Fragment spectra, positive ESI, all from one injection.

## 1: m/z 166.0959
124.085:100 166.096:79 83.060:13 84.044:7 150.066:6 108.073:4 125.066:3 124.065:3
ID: Precursor loses C2H2O to 124.085. Small ions: 84.044 C4H6NO+, 83.060 C4H7N2+. Observed at 9.7 min.

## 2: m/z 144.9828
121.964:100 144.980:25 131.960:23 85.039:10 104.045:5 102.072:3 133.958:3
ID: Likely inorganic or metal-containing ion. Observed at 9.8 min.

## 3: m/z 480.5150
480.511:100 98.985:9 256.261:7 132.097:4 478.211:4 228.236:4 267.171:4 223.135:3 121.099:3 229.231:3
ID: Ion formula probably C32H66NO+. This scan alone may not settle the call. Observed at 9.5 min.

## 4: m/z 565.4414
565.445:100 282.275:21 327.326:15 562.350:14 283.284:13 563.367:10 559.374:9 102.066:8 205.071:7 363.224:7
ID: Small ions: 102.066 C3H8N3O+. Observed at 9.7 min.

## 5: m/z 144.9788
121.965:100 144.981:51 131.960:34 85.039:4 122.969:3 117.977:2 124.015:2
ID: Likely inorganic or metal-containing ion. Observed at 9.8 min.

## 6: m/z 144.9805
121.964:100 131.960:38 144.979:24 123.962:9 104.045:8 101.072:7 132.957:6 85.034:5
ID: Likely inorganic or metal-containing ion. Observed at 9.8 min.

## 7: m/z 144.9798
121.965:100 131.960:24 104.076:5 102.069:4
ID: Likely inorganic or metal-containing ion. This scan alone may not settle the call. Observed at 9.8 min.

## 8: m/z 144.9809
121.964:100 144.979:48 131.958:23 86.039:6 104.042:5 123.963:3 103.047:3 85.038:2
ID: Ion formula probably C2H7ClO3P+. This scan alone may not settle the call. Some main peaks are unassigned, so the spectrum may be mixed. Observed at 9.8 min.

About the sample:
Sample origin: Homo sapiens
Acquired on: maXis impact HD
Preparation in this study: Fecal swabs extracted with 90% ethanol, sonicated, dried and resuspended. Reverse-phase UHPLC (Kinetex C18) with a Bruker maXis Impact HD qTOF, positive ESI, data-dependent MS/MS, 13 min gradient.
Extract: 90% ethanol-water
Material: stool (fecal swab)
Method: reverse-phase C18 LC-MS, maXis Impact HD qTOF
Study: American Gut Phase 1 - Metabolomics
Accession: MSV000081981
